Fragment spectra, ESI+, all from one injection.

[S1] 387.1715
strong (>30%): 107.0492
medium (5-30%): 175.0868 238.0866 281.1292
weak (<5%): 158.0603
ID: Ion formula probably C24H23N2O3+. Retention 2.8 min.
Peaks:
107.0492 C7H7O+
158.0603 C10H8NO+
175.0868 C10H11N2O+
238.0866 C15H12NO2+
281.1292 C17H17N2O2+

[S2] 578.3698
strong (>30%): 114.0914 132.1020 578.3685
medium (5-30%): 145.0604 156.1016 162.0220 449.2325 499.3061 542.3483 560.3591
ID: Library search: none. Formula candidates: C33H48N5O4+, score 0.09. Losses from the precursor: H2O to 560.3591, 2 H2O to 542.3483. By mass alone: 145.0604 C5H9N2O3+. Retention 3.0 min.

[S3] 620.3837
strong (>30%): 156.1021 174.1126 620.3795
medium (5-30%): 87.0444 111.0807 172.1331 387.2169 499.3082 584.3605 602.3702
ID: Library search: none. Formula candidates: C33H55N3O6P+, score 0.10. Losses from the precursor: 2 H2O to 584.3605. By mass alone: 156.1021 C8H14NO2+, 111.0807 C7H11O+, 87.0444 C4H7O2+. Retention 3.1 min.

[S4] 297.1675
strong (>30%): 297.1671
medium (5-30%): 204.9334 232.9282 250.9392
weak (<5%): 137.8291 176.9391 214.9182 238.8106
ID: Likely inorganic or metal-containing ion. Retention 3.1 min.

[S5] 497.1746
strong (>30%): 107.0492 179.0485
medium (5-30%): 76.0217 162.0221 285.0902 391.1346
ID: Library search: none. Formula candidates: C26H29N2O6S+, score 0.22. Retention 3.1 min.

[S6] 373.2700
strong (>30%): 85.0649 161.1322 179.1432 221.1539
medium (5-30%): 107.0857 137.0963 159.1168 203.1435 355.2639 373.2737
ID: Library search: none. Formula candidates: C19H37N2O5+, score 0.16. By mass alone: 161.1322 C12H17+, 159.1168 C12H15+, 137.0963 C9H13O+, 107.0857 C8H11+, 85.0649 C5H9O+. Retention 3.2 min.

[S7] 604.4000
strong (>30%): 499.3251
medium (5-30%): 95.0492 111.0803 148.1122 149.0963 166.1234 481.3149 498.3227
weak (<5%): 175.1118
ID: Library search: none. No confident formula. By mass alone: 166.1234 C10H16NO+, 149.0963 C10H13O+, 148.1122 C10H14N+. Retention 3.2 min.

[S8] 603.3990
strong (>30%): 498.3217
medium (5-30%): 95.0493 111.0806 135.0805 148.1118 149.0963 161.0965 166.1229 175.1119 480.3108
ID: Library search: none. Formula candidates: C34H55N2O7+, score 0.10. By mass alone: 166.1229 C10H16NO+, 149.0963 C10H13O+, 148.1118 C10H14N+, 111.0806 C7H11O+, 95.0493 C6H7O+. Retention 3.2 min.

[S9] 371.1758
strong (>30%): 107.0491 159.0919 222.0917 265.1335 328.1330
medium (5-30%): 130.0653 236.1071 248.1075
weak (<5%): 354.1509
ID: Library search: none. Formula candidates: C24H23N2O2+, score 0.69. The first would be C24H22N2O2 as [M+H]+. Assuming C24H23N2O2+: main product ions: 354.1509 C24H20NO2+, 328.1330 C22H18NO2+, 265.1335 C17H17N2O+, 248.1075 C17H14NO+, 236.1071 C16H14NO+, 222.0917 C15H12NO+, 159.0919 C10H11N2+, 130.0653 C9H8N+, 107.0491 C7H7O+. Retention 3.2 min.

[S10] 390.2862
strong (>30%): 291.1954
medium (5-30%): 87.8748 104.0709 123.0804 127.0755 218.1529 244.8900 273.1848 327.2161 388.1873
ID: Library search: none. Formula candidates: C20H40NO6+, score 0.76. Assuming C20H40NO6+: assigned ions: 327.2161 C18H31O5+, 291.1954 C18H27O3+, 273.1848 C18H25O2+, 127.0755 C7H11O2+, 123.0804 C8H11O+, 104.0709 C4H10NO2+. Retention 3.3 min.

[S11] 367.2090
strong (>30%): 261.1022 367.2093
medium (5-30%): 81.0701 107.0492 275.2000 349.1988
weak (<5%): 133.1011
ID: Composition C18H32NaO6+; not identified further. A better scan would help confirm this. Retention 3.3 min.

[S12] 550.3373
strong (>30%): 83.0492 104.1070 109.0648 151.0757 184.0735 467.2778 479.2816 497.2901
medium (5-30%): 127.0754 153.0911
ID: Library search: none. Formula candidates: C30H48NO8+, score 0.76. Assuming C30H48NO8+: peaks explained: 497.2901 C30H41O6+, 479.2816 C30H39O5+, 467.2778 C29H39O5+, 153.0911 C9H13O2+, 151.0757 C9H11O2+, 127.0754 C7H11O2+, 109.0648 C7H9O+, 83.0492 C5H7O+. Retention 3.3 min.

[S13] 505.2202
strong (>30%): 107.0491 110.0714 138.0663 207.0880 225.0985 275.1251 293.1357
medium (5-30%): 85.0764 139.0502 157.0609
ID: Ion C26H29N6O5+, likely [M+H]+ of C26H28N6O5; structure open. Retention 3.3 min.
Peaks:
85.0764 C4H9N2+
107.0491 C7H7O+
110.0714 C5H8N3+
138.0663 C6H8N3O+
139.0502 C6H7N2O2+
157.0609 C6H9N2O3+
207.0880 C9H11N4O2+
225.0985 C9H13N4O3+
275.1251 C12H15N6O2+
293.1357 C12H17N6O3+

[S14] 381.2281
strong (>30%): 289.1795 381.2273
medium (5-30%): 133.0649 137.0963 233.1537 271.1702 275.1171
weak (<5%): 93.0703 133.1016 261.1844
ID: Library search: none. No confident formula. By mass alone: 137.0963 C9H13O+, 133.1016 C10H13+, 93.0703 C7H9+. Retention 3.4 min.

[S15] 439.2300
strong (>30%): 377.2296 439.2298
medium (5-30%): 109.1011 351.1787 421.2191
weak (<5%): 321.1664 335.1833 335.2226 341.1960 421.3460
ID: Ion formula probably C21H36NaO8+. Retention 3.4 min.
Peaks:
109.1011 C8H13+
321.1664 C16H26NaO5+
335.1833 C17H28NaO5+
335.2226 C20H31O4+
341.1960 C18H29O6+ loss of C3H7NaO2
377.2296 C20H34NaO5+ loss of CH2O3
421.2191 C21H34NaO7+ loss of H2O
439.2298 precursor

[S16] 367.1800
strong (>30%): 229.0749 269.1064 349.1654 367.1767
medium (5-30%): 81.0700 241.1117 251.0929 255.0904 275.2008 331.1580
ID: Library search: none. No confident formula. Losses from the precursor: 2 H2O to 331.1580. By mass alone: 81.0700 C6H9+. Retention 3.6 min.

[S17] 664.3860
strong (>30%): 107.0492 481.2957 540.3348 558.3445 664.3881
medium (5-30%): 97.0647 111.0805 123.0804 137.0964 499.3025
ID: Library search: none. Formula candidates: C39H54NO8+, score 0.64. The first would be C39H53NO8 as [M+H]+. Assuming C39H54NO8+: assigned ions: 558.3445 C32H48NO7+, 540.3348 C32H46NO6+, 499.3025 C37H39O+, 481.2957 C30H41O5+, 137.0964 C9H13O+, 123.0804 C8H11O+, 111.0805 C7H11O+, 107.0492 C7H7O+, 97.0647 C6H9O+. Retention 3.6 min.

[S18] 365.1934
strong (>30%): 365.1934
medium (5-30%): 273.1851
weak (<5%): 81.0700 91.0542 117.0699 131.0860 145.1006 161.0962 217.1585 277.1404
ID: Ion formula probably C18H30NaO6+. Retention 3.6 min.
Peaks:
81.0700 C6H9+
91.0542 C7H7+
117.0699 C9H9+
131.0860 C10H11+
145.1006 C11H13+
161.0962 C11H13O+
217.1585 C15H21O+
273.1851 C18H25O2+ loss of H5NaO4
277.1404 C14H22NaO4+ loss of C4H8O2
365.1934 precursor

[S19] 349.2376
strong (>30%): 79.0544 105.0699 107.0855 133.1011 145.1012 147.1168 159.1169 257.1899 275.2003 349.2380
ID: A weak lead: MG 18:4;O, C21H34O5, [M+H-H2O]+. Retention 3.7 min.
Peaks:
79.0544 C6H7+
105.0699 C8H9+
107.0855 C8H11+
133.1011 C10H13+
145.1012 C11H13+
147.1168 C11H15+
159.1169 C12H15+
257.1899 C18H25O+ loss of C3H8O3
275.2003 C18H27O2+ loss of C3H6O2
349.2380 precursor

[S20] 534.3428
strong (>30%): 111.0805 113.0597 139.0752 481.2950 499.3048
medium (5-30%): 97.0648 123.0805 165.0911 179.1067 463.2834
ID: Tentatively Cucurbitacin D, CC(C)(O)C=CC(=O)C(C)(O)C1C(O)CC2(C)C3CC=C4C(CC(O)C(=O)C4(C)C)C3(C)C(=O)CC12C (C30H44O7, [M+NH4]+). Retention 3.7 min.
Ranked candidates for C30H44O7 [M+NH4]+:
Cucurbitacin D, CC(C)(O)C=CC(=O)C(C)(O)C1C(O)CC2(C)C3CC=C4C(CC(O)C(=O)C4(C)C)C3(C)C(=O)CC12C: 55%
not listed: 45%
Peaks:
97.0648 C6H9O+
111.0805 C7H11O+
113.0597 C6H9O2+
123.0805 C8H11O+
139.0752 C8H11O2+
165.0911 C10H13O2+
179.1067 C11H15O2+
463.2834 C30H39O4+ loss of H9NO3
481.2950 C30H41O5+ loss of 2 H2O + NH3
499.3048 C30H43O6+ loss of H2O + NH3

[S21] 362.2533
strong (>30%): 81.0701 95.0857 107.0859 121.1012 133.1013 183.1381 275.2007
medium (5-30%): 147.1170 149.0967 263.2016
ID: A weak lead: FA 18:2;O4, C18H32O6, [M+NH4]+. Retention 3.7 min.
Peaks:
81.0701 C6H9+
95.0857 C7H11+
107.0859 C8H11+
133.1013 C10H13+
147.1170 C11H15+
149.0967 C10H13O+
183.1381 C11H19O2+
263.2016 C17H27O2+ loss of CH9NO4

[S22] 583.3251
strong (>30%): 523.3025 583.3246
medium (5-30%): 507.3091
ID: Ion C32H48NaO8+, likely [M+Na]+ of C32H48O8; structure open. Retention 3.8 min.
Ranked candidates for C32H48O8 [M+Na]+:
Dihydrocucurbitacin b, CC(=O)OC(C)(C)CCC(=O)C(C)(O)C1C(O)CC2(C)C3CC=C4C(CC(O)C(=O)C4(C)C)C3(C)C(=O)CC12C: 30%
Cucurbitacin q1, CC(=O)OC(C)(C)C=CC(=O)C(C)(O)C1C(O)CC2(C)C3CC=C4C(CC(O)C(O)C4(C)C)C3(C)C(=O)CC12C: 16%
Cucurbitacin c, CC(=O)OC(C)(C)C=CC(=O)C(C)(O)C1C(O)CC2(C)C3CC=C4C(CCC(O)C4(C)C)C3(CO)C(=O)CC12C: 13%
CC(=O)OC1CC2(C)C3CC=C4C(CC(O)C(O)C4(C)C)C3(C)C(=O)CC2(C)C1C(C)(O)C(=O)C=CC(C)(C)O: 6%
23,24-dihydroisocucurbitacin B, CC(=O)OC(C)(C)CCC(=O)C(C)(O)C1C(O)CC2(C)C3CC=C4C(CC(=O)C(O)C4(C)C)C3(C)C(=O)CC12C: 6%
not listed: 29%
Peaks:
523.3025 C30H44NaO6+ loss of C2H4O2
583.3246 precursor

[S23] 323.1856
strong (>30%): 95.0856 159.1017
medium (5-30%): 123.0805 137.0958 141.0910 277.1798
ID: Ion formula probably C18H27O5+. This spectrum alone may not be enough to confirm it. Retention 3.9 min.
Peaks:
95.0856 C7H11+
123.0805 C8H11O+
137.0958 C9H13O+
141.0910 C8H13O2+
159.1017 C8H15O3+
277.1798 C17H25O3+ loss of CH2O2

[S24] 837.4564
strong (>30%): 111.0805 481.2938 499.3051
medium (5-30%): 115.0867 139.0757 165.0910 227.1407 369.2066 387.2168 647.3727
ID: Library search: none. No confident formula. By mass alone: 115.0867 C5H11N2O+. Retention 4.0 min.

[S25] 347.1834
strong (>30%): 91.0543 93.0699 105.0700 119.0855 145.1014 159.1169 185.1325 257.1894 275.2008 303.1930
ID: Ion formula probably C18H28NaO5+. Retention 4.1 min.
Peaks:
91.0543 C7H7+
93.0699 C7H9+
105.0700 C8H9+
119.0855 C9H11+
145.1014 C11H13+
159.1169 C12H15+
185.1325 C14H17+
303.1930 C17H28NaO3+ loss of CO2

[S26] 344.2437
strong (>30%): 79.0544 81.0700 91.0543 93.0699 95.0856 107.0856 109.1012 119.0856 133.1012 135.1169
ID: Ion C18H34NO5+, likely [M+NH4]+ of C18H30O5; structure open. Retention 4.1 min.
Peaks:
79.0544 C6H7+
81.0700 C6H9+
91.0543 C7H7+
93.0699 C7H9+
95.0856 C7H11+
107.0856 C8H11+
109.1012 C8H13+
119.0856 C9H11+
133.1012 C10H13+
135.1169 C10H15+

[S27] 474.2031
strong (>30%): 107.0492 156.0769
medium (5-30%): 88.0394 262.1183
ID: Ion C27H28N3O5+, likely [M+H]+ of C27H27N3O5; structure open. Retention 4.1 min.
Peaks:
88.0394 C3H6NO2+
107.0492 C7H7O+
156.0769 C6H10N3O2+
262.1183 C13H16N3O3+

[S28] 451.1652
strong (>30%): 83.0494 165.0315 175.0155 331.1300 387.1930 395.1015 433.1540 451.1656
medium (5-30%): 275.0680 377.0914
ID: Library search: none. Formula candidates: C21H28N2O7P+, score 0.16. Losses from the precursor: H2O to 433.1540, C4H8 to 395.1015. By mass alone: 83.0494 C5H7O+. Retention 4.1 min.

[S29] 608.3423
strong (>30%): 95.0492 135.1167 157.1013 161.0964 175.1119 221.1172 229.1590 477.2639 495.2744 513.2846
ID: Likely CC(=O)OC(C)(C)C=CC(=O)C(C)(O)C1C(O)CC2(C)C3CC=C(C(C)(C)C(=O)O)C(CC(=O)O)C3(C)C(=O)CC12C or a close isomer (C32H46O10, [M+NH4]+). Retention 4.2 min.
Ranked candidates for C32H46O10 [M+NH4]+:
CC(=O)OC(C)(C)C=CC(=O)C(C)(O)C1C(O)CC2(C)C3CC=C(C(C)(C)C(=O)O)C(CC(=O)O)C3(C)C(=O)CC12C: 21%
not listed: 79%
Peaks:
95.0492 C6H7O+
135.1167 C10H15+
157.1013 C12H13+
161.0964 C11H13O+
175.1119 C12H15O+
221.1172 C13H17O3+
229.1590 C16H21O+
477.2639 C30H37O5+
495.2744 C30H39O6+
513.2846 C30H41O7+ loss of C2H9NO3

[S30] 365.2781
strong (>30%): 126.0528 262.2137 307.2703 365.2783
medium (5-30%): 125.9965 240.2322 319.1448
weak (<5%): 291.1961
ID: Composition C19H38N2NaO3+; not identified further. Retention 4.2 min.
Peaks:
126.0528 C4H9NNaO2+
240.2322 C15H30NO+
262.2137 C15H29NNaO+
365.2783 precursor

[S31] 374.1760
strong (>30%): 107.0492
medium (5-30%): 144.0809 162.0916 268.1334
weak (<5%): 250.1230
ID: Ion formula probably C24H24NO3+. Retention 4.7 min.
Peaks:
107.0492 C7H7O+
144.0809 C10H10N+
162.0916 C10H12NO+
250.1230 C17H16NO+
268.1334 C17H18NO2+

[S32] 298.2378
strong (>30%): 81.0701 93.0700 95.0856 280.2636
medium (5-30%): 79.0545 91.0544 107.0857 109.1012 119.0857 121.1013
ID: Composition C17H32NO3+; not identified further. Retention 4.9 min.
Peaks:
79.0545 C6H7+
81.0701 C6H9+
91.0544 C7H7+
93.0700 C7H9+
95.0856 C7H11+
107.0857 C8H11+
109.1012 C8H13+
119.0857 C9H11+

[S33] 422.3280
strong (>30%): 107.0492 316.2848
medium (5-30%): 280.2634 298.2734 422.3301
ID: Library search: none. Formula candidates: C25H44NO4+, score 0.80. Assuming C25H44NO4+: main product ions: 316.2848 C18H38NO3+, 298.2734 C18H36NO2+, 280.2634 C18H34NO+, 107.0492 C7H7O+. Retention 5.0 min.

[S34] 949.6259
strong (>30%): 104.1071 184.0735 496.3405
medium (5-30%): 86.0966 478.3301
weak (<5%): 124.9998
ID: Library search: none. No confident formula. By mass alone: 104.1071 C5H14NO+, 86.0966 C5H12N+. Possible markers: 104.1071 (choline). Retention 5.1 min.

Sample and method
Organism: Cucumis melo
Acquired on: Q Exactive
Preparation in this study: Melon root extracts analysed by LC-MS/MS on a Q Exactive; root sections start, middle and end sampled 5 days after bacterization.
Time: 5 days
Material: root, middle section
Dataset: bacterized roots
